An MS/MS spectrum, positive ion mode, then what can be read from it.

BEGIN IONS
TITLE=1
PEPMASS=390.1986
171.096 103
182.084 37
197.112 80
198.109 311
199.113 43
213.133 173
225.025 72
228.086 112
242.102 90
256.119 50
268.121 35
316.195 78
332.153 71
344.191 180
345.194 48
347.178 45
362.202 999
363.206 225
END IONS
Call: Precursor loses CO to 362.202, CH2O2 to 344.191. RT 5.3 min.

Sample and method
Source: Lactarius scrobiculatus
MS platform: impact HD
Extract: methanol
Setting: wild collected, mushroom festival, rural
Material: mushroom fruiting body tissue
Project: Mount Pisgah Mushrooms 2019 Samples
